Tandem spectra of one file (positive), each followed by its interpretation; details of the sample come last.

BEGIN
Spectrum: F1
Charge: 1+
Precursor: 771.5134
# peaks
1. mz=66.994 i=0.076
2. mz=120.966 i=0.450
3. mz=140.960 i=0.098
4. mz=153.006 i=0.120
5. mz=196.067 i=0.115
6. mz=306.258 i=0.103
7. mz=313.274 i=0.529 label=C19H37O3+
8. mz=339.290 i=0.500 label=C21H39O3+
9. mz=407.217 i=0.098 label=C17H37NaO7P+
10. mz=433.231 i=0.926
11. mz=450.290 i=0.097
12. mz=459.248 i=1.000 label=C21H41NaO7P+
13. mz=628.804 i=0.096
14. mz=645.005 i=0.101
END
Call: Best ion formula, uncertain: C40H77NaO10P+.

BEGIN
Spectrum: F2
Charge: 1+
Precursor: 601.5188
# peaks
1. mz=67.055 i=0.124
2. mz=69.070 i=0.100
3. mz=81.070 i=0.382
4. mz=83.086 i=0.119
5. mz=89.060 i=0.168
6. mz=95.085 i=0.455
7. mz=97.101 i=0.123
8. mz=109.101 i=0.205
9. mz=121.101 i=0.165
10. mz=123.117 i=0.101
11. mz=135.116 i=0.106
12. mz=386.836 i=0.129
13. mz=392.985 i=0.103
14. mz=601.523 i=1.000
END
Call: Ranked ion formulas (unconfirmed): C39H69O4+ (80% of fragment height). Top candidate: [M+H]+ of C39H68O4. Assuming C39H69O4+: assigned ions: 135.116 C10H15+, 123.117 C9H15+, 121.101 C9H13+, 109.101 C8H13+, 97.101 C7H13+, 95.085 C7H11+, 83.086 C6H11+, 81.070 C6H9+, 69.070 C5H9+, 67.055 C5H7+.

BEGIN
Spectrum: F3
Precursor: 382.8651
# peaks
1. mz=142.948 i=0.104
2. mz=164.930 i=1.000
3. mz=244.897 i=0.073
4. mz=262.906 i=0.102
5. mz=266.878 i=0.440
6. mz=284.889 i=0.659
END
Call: Reads as inorganic or metal-containing ion. Confidence 0.80.

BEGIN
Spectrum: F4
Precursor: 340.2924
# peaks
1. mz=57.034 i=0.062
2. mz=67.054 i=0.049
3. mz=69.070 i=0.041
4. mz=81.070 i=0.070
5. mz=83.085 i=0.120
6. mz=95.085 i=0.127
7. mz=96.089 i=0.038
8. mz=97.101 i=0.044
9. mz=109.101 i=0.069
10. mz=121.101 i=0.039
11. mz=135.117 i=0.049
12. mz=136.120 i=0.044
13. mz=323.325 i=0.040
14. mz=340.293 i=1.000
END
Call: Likely the lipid MG 18:1 (C21H40O4, [M+H-H2O]+). The selected precursor is its M+1 isotope peak. Confidence 0.87.

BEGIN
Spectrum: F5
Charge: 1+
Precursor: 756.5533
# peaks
1. mz=184.073 i=1.000 label=C5H15NO4P+
END
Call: Likely formula C42H78NO8P ([M+H]+, ion C42H79NO8P+). Confidence 0.89.

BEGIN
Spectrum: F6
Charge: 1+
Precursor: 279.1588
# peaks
1. mz=57.070 i=0.057 label=C4H9+
2. mz=149.023 i=1.000 label=C8H5O3+
END
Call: Likely formula C16H22O4 ([M+H]+, ion C16H23O4+). Likely class: Benzene and substituted derivatives. Confidence 0.77.
Ranked candidates for C16H22O4 [M+H]+: Dibutyl phthalate, CCCCOC(=O)c1ccccc1C(=O)OCCCC 0.34; Diisobutyl phthalate, CC(C)COC(=O)c1ccccc1C(=O)OCC(C)C 0.10; Octyl hydrogen phthalate, CCCCCCCCOC(=O)c1ccccc1C(=O)O 0.09; not listed 0.47

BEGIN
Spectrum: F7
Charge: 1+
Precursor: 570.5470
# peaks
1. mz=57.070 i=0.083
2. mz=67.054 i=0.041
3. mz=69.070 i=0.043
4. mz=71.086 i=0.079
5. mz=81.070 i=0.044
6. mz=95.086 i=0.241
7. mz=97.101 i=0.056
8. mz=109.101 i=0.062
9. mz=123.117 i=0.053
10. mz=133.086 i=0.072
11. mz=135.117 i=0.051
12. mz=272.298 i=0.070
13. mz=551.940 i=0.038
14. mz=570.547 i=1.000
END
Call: Ranked ion formulas (unconfirmed): C35H72NO4+ (73% of fragment height). Assuming C35H72NO4+: fragments: 135.117 C10H15+, 123.117 C9H15+, 109.101 C8H13+, 97.101 C7H13+, 95.086 C7H11+, 81.070 C6H9+, 71.086 C5H11+, 69.070 C5H9+, 67.054 C5H7+, 57.070 C4H9+.

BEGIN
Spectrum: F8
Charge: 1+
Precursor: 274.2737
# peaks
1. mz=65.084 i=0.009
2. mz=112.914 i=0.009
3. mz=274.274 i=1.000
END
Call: Best ion formula, uncertain: C16H36NO2+. This scan alone may not settle the call.

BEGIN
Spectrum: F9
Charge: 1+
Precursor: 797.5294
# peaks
1. mz=120.966 i=0.208
2. mz=339.289 i=0.477 label=C21H39O3+
3. mz=361.270 i=0.127 label=C21H38NaO3+
4. mz=459.248 i=1.000 label=C21H41NaO7P+
END
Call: Best ion formula, uncertain: C42H79NaO10P+.

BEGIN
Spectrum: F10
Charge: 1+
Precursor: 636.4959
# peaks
1. mz=104.107 i=0.838 label=C5H14NO+
2. mz=184.073 i=1.000 label=C5H15NO4P+
3. mz=618.485 i=0.177 label=C34H69NO6P+ (loss of H2O)
4. mz=636.496 i=0.413 label=C34H71NO7P+ (precursor)
END
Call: Tentatively the lipid LPC 26:0 (C34H70NO7P, [M+H]+). Confidence 0.56.

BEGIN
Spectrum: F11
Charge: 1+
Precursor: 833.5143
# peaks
1. mz=184.073 i=0.229 label=C9H12O4+•
2. mz=283.019 i=1.000 label=C6H13NaO9P+
3. mz=551.501 i=0.200
4. mz=833.511 i=0.043 label=C41H79NaO13P+ (precursor)
END
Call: Likely the lipid PI 32:0 (C41H79O13P, [M+Na]+). Confidence 0.79.

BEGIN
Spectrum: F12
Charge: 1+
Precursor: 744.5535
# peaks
1. mz=184.073 i=1.000 label=C5H15NO4P+
END
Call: Likely formula C41H78NO8P ([M+H]+, ion C41H79NO8P+). Confidence 0.89.

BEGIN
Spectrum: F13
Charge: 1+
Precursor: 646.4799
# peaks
1. mz=308.198 i=0.172 label=C14H31NO4P+
2. mz=339.289 i=1.000 label=C21H39O3+
END
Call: Best ion formula, uncertain: C35H69NO7P+. Confidence 0.79.

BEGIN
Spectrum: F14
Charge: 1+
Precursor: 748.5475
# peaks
1. mz=104.107 i=0.130 label=C5H14NO+
2. mz=184.073 i=1.000 label=C5H15NO4P+
3. mz=496.340 i=0.255 label=C24H51NO7P+
4. mz=748.549 i=0.128 label=C40H79NO9P+ (precursor)
END
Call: Tentatively the lipid PC 32:1;O (C40H78NO9P, [M+H]+). Confidence 0.60.

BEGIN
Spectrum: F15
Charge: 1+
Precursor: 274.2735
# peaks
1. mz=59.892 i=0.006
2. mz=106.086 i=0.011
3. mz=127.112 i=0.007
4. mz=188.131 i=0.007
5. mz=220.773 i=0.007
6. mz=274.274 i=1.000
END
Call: Composition C16H36NO2+; not identified further.

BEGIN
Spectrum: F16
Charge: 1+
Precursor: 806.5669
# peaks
1. mz=184.073 i=1.000 label=C5H15NO4P+
END
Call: Likely formula C46H80NO8P ([M+H]+, ion C46H81NO8P+). Confidence 0.88.

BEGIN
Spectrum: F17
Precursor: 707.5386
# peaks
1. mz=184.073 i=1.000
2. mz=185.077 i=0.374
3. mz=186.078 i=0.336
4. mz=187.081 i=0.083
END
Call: Tentatively the lipid PC 30:0 (C38H76NO8P, [M+H]+). The selected precursor is its M+1 isotope peak. Confidence 0.67.

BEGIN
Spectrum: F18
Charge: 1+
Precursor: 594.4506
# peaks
1. mz=56.951 i=0.083
2. mz=62.060 i=0.112 label=C2H8NO+
3. mz=79.991 i=0.073
4. mz=85.884 i=0.095
5. mz=129.863 i=0.084
6. mz=286.922 i=0.083
7. mz=453.429 i=1.000 label=C29H57O3+
8. mz=454.433 i=0.088
END
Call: Tentatively the lipid LPE 26:0 (C31H64NO7P, [M+H]+). Confidence 0.58.

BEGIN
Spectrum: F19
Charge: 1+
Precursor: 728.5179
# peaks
1. mz=86.096 i=0.248 label=C5H12N+
2. mz=146.982 i=1.000 label=C2H5NaO4P+
3. mz=523.472 i=0.322 label=C33H63O4+
4. mz=545.454 i=0.605 label=C33H62NaO4+
5. mz=669.445 i=0.466 label=C35H67NaO8P+ (loss of C3H9N)
6. mz=728.519 i=0.345 label=C38H76NNaO8P+ (precursor)
END
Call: Likely formula C38H76NO8P ([M+Na]+, ion C38H76NNaO8P+). Confidence 0.89.

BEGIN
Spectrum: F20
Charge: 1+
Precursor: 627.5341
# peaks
1. mz=57.070 i=0.181 label=C4H9+
2. mz=67.054 i=0.122 label=C5H7+
3. mz=71.086 i=0.206 label=C5H11+
4. mz=81.070 i=0.194 label=C6H9+
5. mz=85.101 i=0.148 label=C6H13+
6. mz=91.054 i=0.133 label=C7H7+
7. mz=95.086 i=0.285 label=C7H11+
8. mz=97.101 i=0.116 label=C7H13+
9. mz=109.101 i=0.143 label=C8H13+
10. mz=119.085 i=0.164 label=C9H11+
11. mz=133.101 i=0.103 label=C10H13+
12. mz=203.179 i=0.163 label=C15H23+
13. mz=341.305 i=1.000 label=C21H41O3+
14. mz=627.534 i=0.577 label=C41H71O4+ (precursor)
END
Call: Best ion formula, uncertain: C41H71O4+. Confidence 0.51.

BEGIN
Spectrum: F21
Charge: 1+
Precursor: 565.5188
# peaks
1. mz=53.047 i=0.056
2. mz=56.899 i=0.061
3. mz=56.939 i=0.056
4. mz=57.054 i=0.057
5. mz=57.070 i=0.078 label=C4H9+
6. mz=62.933 i=0.067
7. mz=71.085 i=0.116 label=C5H11+
8. mz=81.070 i=0.089 label=C6H9+
9. mz=83.085 i=0.100 label=C6H11+
10. mz=95.086 i=0.167 label=C7H11+
11. mz=97.101 i=0.078 label=C7H13+
12. mz=176.183 i=0.080
13. mz=188.067 i=0.073
14. mz=565.518 i=1.000 label=C36H69O4+ (precursor)
END
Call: Best ion formula, uncertain: C36H69O4+.

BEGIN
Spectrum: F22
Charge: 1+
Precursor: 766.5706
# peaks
1. mz=184.073 i=1.000 label=C5H15NO4P+
END
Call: Best ion formula, uncertain: C44H81NO7P+. Confidence 0.72.

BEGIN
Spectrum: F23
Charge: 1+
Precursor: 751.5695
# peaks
1. mz=76.066 i=0.145
2. mz=149.852 i=0.117
3. mz=201.918 i=0.122
4. mz=421.770 i=0.155
5. mz=447.191 i=0.145
6. mz=568.506 i=1.000
7. mz=650.369 i=0.171
8. mz=692.497 i=0.526 label=C38H72NNaO6P+ (loss of C3H9N)
9. mz=708.109 i=0.160
END
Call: Likely the lipid SM 36:2;O2 (C41H81N2O6P, [M+Na]+). Another ion of the same compound would help confirm this. Confidence 0.82.

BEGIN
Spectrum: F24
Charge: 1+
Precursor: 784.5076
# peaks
1. mz=120.966 i=0.092
2. mz=184.073 i=1.000
3. mz=185.077 i=0.075
4. mz=207.998 i=0.979 label=C3H8NNaO6P+
5. mz=577.521 i=0.141 label=C37H69O4+
6. mz=599.499 i=0.065 label=C37H68NaO4+
END
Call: Best ion formula, uncertain: C40H76NNaO10P+. Confidence 0.67.

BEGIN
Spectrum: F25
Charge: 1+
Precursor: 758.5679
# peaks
1. mz=184.073 i=1.000 label=C5H15NO4P+
END
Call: Likely the lipid PC 34:2 (C42H80NO8P, [M+H]+). Confidence 0.88.

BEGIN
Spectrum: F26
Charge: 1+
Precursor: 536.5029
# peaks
1. mz=250.253 i=0.101 label=C17H32N+
2. mz=262.253 i=1.000 label=C18H32N+
3. mz=280.263 i=0.123 label=C18H34NO+
4. mz=518.491 i=0.095 label=C34H64NO2+ (loss of H2O)
END
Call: Tentatively the lipid Cer 34:2;O2 (C34H65NO3, [M+H]+). Confidence 0.53.

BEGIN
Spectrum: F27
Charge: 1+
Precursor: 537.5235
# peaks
1. mz=57.031 i=0.053
2. mz=57.034 i=0.419 label=C3H5O+
3. mz=57.070 i=0.942 label=C4H9+
4. mz=71.086 i=1.000 label=C5H11+
5. mz=85.101 i=0.743 label=C6H13+
6. mz=99.117 i=0.080 label=C7H15+
7. mz=113.132 i=0.045 label=C8H17+
8. mz=128.130 i=0.046
9. mz=262.253 i=0.188
10. mz=263.257 i=0.236
11. mz=370.008 i=0.052
12. mz=537.526 i=0.611 label=C35H69O3+ (precursor)
END
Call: Best ion formula, uncertain: C35H69O3+.

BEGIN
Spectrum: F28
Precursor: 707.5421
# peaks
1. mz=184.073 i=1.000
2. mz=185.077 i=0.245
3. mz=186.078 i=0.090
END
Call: Likely the lipid PC 30:0 (C38H76NO8P, [M+H]+). The selected precursor is its M+1 isotope peak. Confidence 0.86.

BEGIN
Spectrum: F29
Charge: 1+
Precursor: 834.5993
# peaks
1. mz=184.073 i=1.000 label=C5H15NO4P+
END
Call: Likely the lipid PC 40:6 (C48H84NO8P, [M+H]+). Confidence 0.88.

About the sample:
Source: Homo sapiens
Mass spectrometer: Thermo Q Exactive Orbitrap
Run details: material: prostate cancer cells; genotype: THEM6 knockout 1 (CRISPR); extract: butanol-methanol 1:1; strain: 22Rv1; chromatography: Reversed phase; Acquity CSH C18 (100 x 2.1mm, 1.7um); condition: 22rv1_T6_KO1
Dataset: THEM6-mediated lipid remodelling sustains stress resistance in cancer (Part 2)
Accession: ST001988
